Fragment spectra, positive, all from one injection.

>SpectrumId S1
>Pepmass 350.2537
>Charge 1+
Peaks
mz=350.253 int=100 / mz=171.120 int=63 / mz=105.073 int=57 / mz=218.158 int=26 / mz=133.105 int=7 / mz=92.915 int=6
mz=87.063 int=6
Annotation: Formula candidates: C21H36NOS+, score 0.56. The first would be C21H35NOS as [M+H]+. Assuming C21H36NOS+: fragments: 218.158 C11H24NOS+, 171.120 C10H19S+, 133.105 C7H17S+, 105.073 C5H13S+. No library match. It comes off at 1056 s.

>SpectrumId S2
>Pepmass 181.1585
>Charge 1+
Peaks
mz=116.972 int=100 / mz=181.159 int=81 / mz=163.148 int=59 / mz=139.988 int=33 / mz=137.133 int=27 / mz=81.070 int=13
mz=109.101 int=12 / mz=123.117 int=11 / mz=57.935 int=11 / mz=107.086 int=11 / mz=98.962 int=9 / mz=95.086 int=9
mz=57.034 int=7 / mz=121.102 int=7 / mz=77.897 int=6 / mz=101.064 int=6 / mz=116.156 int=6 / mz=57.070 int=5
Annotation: Best ion formula, uncertain: C12H21O+. It comes off at 1058 s.

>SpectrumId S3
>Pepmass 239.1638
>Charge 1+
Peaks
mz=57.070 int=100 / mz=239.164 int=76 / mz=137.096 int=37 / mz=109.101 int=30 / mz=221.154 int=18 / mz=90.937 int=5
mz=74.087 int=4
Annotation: Likely formula C14H22O3 ([M+H]+, ion C14H23O3+). It comes off at 1060 s.
Ranked candidates for C14H22O3 [M+H]+: CC(C)(C)C(=O)C12CCC(C)(C(=O)O1)C2(C)C: 0.35 | not listed: 0.65
Peak assignments: 57.070: C4H9+ loss of C10H14O3 | 109.101: C8H13+ loss of C6H10O3 | 137.096: C9H13O+ loss of C5H10O2 | 221.154: C14H21O2+ loss of H2O | 239.164: precursor

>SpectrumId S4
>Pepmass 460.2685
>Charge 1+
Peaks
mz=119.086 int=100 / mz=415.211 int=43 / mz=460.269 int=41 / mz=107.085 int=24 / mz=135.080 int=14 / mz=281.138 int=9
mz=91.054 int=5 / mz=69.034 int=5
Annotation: Losses from the precursor: C2H7N to 415.211. Formula candidates: C26H38NO6+, score 0.15. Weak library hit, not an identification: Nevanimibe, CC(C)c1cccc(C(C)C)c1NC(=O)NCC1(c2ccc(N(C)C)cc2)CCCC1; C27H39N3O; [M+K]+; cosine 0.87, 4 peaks. It comes off at 1071 s.

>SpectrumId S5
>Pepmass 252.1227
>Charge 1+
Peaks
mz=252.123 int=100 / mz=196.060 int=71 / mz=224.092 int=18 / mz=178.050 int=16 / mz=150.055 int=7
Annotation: [M+H]+ of C13H17NO4, probably CCOC(=O)c1cc(C(=O)OCC)c(C)nc1C. It comes off at 1076 s.
Ranked candidates for C13H17NO4 [M+H]+: CCOC(=O)c1cc(C(=O)OCC)c(C)nc1C: 0.72 | diethyl 2-ethylpyridine-3,5-dicarboxylate, CCOC(=O)c1cnc(CC)c(C(=O)OCC)c1: 0.08 | not listed: 0.20
Peak assignments: 150.055: C8H8NO2+ loss of C5H10O2 | 178.050: C9H8NO3+ loss of C4H10O | 196.060: C9H10NO4+ loss of C4H8 | 224.092: C11H14NO4+ loss of C2H4 | 252.123: precursor

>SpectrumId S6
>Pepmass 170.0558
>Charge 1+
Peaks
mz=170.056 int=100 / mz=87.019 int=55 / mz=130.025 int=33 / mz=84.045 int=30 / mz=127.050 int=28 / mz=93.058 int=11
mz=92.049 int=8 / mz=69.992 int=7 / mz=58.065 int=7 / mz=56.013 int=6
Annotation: Likely formula C6H7N3O3 ([M+H]+, ion C6H8N3O3+). It comes off at 1079 s.
Ranked candidates for C6H7N3O3 [M+H]+: 6-prop-2-enoxy-1H-1,3,5-triazine-2,4-dione, C=CCOc1nc(=O)[nH]c(=O)[nH]1: 0.12 | 1-prop-2-enyl-1,3,5-triazinane-2,4,6-trione, C=CCn1c(=O)[nH]c(=O)[nH]c1=O: 0.12 | not listed: 0.76
Peak assignments: 56.013: C2H2NO+ loss of C4H6N2O2 | 58.065: C3H8N+ loss of C3N2O3 | 69.992: C2NO2+ loss of C4H8N2O | 84.045: C4H6NO+ loss of C2H2N2O2 | 87.019: C2H3N2O2+ loss of C4H5NO | 127.050: C5H7N2O2+ loss of HNCO | 130.025: C3H4N3O3+ loss of C3H4 | 170.056: precursor

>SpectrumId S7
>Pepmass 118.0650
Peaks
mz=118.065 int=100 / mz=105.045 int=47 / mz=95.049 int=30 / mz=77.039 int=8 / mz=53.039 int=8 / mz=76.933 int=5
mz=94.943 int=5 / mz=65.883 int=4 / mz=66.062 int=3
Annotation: Best ion formula, uncertain: C8H8N+. It comes off at 1081 s.

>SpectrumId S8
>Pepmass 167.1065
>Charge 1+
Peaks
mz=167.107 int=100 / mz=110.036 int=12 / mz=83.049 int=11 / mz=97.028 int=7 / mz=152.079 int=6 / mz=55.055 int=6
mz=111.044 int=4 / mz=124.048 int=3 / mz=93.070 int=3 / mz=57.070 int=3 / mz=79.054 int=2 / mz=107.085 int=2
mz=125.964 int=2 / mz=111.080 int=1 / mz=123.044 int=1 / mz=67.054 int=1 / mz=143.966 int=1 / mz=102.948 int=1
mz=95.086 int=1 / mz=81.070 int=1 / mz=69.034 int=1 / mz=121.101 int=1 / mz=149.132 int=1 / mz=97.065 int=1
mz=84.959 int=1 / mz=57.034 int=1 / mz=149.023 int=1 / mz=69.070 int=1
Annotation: [M+H]+ of C10H14O2, probably 6-Pentyl-2H-pyran-2-one, CCCCCc1cccc(=O)o1. It comes off at 1085 s.
Ranked candidates for C10H14O2 [M+H]+: 6-Pentyl-2H-pyran-2-one, CCCCCc1cccc(=O)o1: 0.80 | 5-Pentyl-2H-pyran-2-one, CCCCCc1ccc(=O)oc1: 0.04 | 4-pentylpyran-2-one, CCCCCc1ccoc(=O)c1: 0.04 | not listed: 0.12
Peak assignments: 55.055: C4H7+ loss of C6H8O2 | 57.034: C3H5O+ loss of C7H10O | 57.070: C4H9+ loss of C6H6O2 | 67.054: C5H7+ loss of C5H8O2 | 69.034: C4H5O+ loss of C6H10O | 69.070: C5H9+ loss of C5H6O2 | 79.054: C6H7+ loss of C4H8O2 | 81.070: C6H9+ loss of C4H6O2 | 83.049: C5H7O+ loss of C5H8O | 93.070: C7H9+ loss of C3H6O2 | 95.086: C7H11+ loss of C3H4O2 | 97.028: C5H5O2+ loss of C5H10 | 97.065: C6H9O+ loss of C4H6O | 107.085: C8H11+ loss of C2H4O2 | 111.044: C6H7O2+ loss of C4H8 | 111.080: C7H11O+ loss of C3H4O | 121.101: C9H13+ loss of CH2O2 | 123.044: C7H7O2+ loss of C3H8 | 167.107: precursor

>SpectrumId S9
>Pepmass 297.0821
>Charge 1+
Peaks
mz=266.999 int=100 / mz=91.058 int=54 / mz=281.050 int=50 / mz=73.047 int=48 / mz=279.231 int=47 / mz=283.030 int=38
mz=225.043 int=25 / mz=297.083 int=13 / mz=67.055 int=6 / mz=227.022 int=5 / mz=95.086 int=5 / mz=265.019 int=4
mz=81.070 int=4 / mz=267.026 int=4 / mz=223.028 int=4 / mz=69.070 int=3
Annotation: Reads as siloxane background ion. It comes off at 1097 s.

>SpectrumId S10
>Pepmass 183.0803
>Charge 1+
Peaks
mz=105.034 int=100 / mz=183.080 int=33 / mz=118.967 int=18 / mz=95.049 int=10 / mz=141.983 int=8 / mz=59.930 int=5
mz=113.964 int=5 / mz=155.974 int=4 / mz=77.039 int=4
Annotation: [M+H]+ of C13H10O, probably Benzophenone, O=C(c1ccccc1)c1ccccc1. It comes off at 1099 s.
Ranked candidates for C13H10O [M+H]+: Benzophenone, O=C(c1ccccc1)c1ccccc1: 0.88 | not listed: 0.12
Peak assignments: 95.049: C6H7O+ loss of C7H4 | 105.034: C7H5O+ benzoyl | 183.080: precursor

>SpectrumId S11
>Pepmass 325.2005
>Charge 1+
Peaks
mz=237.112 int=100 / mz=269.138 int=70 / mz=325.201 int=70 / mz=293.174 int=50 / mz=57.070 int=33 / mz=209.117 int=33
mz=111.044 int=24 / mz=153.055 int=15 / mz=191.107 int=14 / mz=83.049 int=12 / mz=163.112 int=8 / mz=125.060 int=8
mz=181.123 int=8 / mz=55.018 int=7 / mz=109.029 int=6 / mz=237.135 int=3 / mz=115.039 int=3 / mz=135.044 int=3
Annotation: Likely formula C18H28O5 ([M+H]+, ion C18H29O5+). It comes off at 1106 s.
Peak assignments: 55.018: C3H3O+ | 57.070: C4H9+ | 83.049: C5H7O+ | 109.029: C6H5O2+ | 111.044: C6H7O2+ | 125.060: C7H9O2+ | 153.055: C8H9O3+ loss of C10H20O2 | 163.112: C11H15O+ loss of C7H14O4 | 181.123: C11H17O2+ loss of C7H12O3 | 191.107: C12H15O2+ loss of C6H14O3 | 209.117: C12H17O3+ loss of C6H12O2 | 237.112: C13H17O4+ loss of C5H12O | 269.138: C14H21O5+ loss of C4H8 | 293.174: C17H25O4+ loss of CH4O | 325.201: precursor

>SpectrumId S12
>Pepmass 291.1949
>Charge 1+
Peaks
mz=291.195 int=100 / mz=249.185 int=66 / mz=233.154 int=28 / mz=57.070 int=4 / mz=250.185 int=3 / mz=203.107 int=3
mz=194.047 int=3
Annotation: Best ion formula, uncertain: C18H27O3+. It comes off at 1108 s.
Ranked candidates for C18H26O3 [M+H]+: Octinoxate, CCCCC(CC)COC(=O)C=Cc1ccc(OC)cc1: 0.42 | COc1cc(C)c(OC(C)=O)c2c1C(C)CCC2C(C)C: 0.03 | not listed: 0.55
Peak assignments: 57.070: C4H9+ | 203.107: C13H15O2+ loss of C5H12O | 233.154: C15H21O2+ loss of C3H6O | 249.185: C16H25O2+ loss of C2H2O | 291.195: precursor

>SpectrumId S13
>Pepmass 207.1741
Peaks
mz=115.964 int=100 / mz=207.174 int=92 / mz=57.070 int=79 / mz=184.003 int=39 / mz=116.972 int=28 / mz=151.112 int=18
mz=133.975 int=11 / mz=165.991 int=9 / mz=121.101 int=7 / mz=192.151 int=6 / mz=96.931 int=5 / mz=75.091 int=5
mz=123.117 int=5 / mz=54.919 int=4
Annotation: Losses from the precursor: C4H8 to 151.112. Low-mass fragments fit 57.070 C4H9+. No formula scored well. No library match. It comes off at 1110 s.

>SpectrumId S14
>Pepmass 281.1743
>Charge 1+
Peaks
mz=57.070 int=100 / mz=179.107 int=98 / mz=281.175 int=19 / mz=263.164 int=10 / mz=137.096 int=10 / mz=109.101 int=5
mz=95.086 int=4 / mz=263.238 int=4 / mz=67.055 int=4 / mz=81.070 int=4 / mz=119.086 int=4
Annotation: Likely formula C16H24O4 ([M+H]+, ion C16H25O4+). It comes off at 1111 s.
Ranked candidates for C16H24O4 [M+H]+: CCC(C)C(=O)OC12CC3CC(C)(CC(C1)C(=O)O3)C2: 0.10 | not listed: 0.90
Peak assignments: 57.070: C4H9+ | 95.086: C7H11+ loss of C9H14O4 | 109.101: C8H13+ loss of C8H12O4 | 137.096: C9H13O+ loss of C7H12O3 | 179.107: C11H15O2+ loss of C5H10O2 | 263.164: C16H23O3+ loss of H2O | 281.175: precursor

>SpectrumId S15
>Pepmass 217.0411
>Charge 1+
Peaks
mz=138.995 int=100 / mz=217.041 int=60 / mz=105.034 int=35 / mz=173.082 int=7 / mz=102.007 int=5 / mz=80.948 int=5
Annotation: Tentatively 4-Chlorobenzophenone, O=C(c1ccccc1)c1ccc(Cl)cc1 or a related isomer (C13H9ClO, [M+H]+). It comes off at 1112 s.
Ranked candidates for C13H9ClO [M+H]+: 4-Chlorobenzophenone, O=C(c1ccccc1)c1ccc(Cl)cc1: 0.49 | not listed: 0.51
Peak assignments: 105.034: C7H5O+ loss of C6H5Cl | 138.995: C7H4ClO+ loss of C6H6 | 217.041: precursor

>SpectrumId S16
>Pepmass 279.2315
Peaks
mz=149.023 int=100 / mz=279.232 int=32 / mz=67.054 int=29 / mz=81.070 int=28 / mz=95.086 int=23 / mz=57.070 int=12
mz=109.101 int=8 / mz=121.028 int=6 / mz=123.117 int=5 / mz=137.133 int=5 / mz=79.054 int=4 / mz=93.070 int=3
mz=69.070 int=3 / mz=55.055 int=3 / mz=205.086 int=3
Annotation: Best ion formula, uncertain: C18H31O2+. It comes off at 1115 s.

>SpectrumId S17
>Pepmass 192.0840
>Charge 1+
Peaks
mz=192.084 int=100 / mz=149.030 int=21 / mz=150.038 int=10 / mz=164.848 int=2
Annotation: [M+H]+ of C11H13NS; best candidate, uncertain: 2-Butyl-1,3-benzothiazole, CCCCc1nc2ccccc2s1. It comes off at 1116 s.
Ranked candidates for C11H13NS [M+H]+: 2-Butyl-1,3-benzothiazole, CCCCc1nc2ccccc2s1: 0.68 | not listed: 0.32
Peak assignments: 150.038: C8H8NS+ loss of C3H6 | 192.084: precursor

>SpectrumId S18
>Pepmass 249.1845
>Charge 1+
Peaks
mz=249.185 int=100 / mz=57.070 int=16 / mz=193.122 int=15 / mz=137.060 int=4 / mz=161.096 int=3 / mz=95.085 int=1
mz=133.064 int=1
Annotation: [M+H]+ of C16H24O2, probably 3',5'-Bis(tert-butyl)-4'-hydroxyacetophenone, CC(=O)c1cc(C(C)(C)C)c(O)c(C(C)(C)C)c1. It comes off at 1119 s.
Ranked candidates for C16H24O2 [M+H]+: 3',5'-Bis(tert-butyl)-4'-hydroxyacetophenone, CC(=O)c1cc(C(C)(C)C)c(O)c(C(C)(C)C)c1: 0.75 | 1-(3,5-ditert-butyl-2-hydroxyphenyl)ethanone, CC(=O)c1cc(C(C)(C)C)cc(C(C)(C)C)c1O: 0.03 | 7-tert-butyl-2,2,8-trimethyl-3,4-dihydrochromen-6-ol, Cc1c2c(cc(O)c1C(C)(C)C)CCC(C)(C)O2: 0.03 | not listed: 0.19
Peak assignments: 57.070: C4H9+ loss of C12H16O2 | 95.085: C7H11+ loss of C9H14O2 | 137.060: C8H9O2+ loss of C8H16 | 161.096: C11H13O+ loss of C5H12O | 193.122: C12H17O2+ loss of C4H8 | 249.185: precursor

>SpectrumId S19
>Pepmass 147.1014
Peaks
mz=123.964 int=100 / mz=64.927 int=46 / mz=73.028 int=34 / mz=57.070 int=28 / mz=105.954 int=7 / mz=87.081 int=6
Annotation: Likely formula C7H14O3 ([M+H]+, ion C7H15O3+). Some main peaks are unassigned, so the spectrum may be mixed. It comes off at 1122 s.

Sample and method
Study design: Solid-state fermentation of Fuzhuan brick tea with Eurotium cristatum was followed over several days under different temperatures and moisture contents. The design compares fermentation time, temperature and initial moisture, with blanks, media controls and QC runs.
Sample metadata: run type: blank
Data set: Chinese Hunan Fuzhuan brick tea project datasets
MassIVE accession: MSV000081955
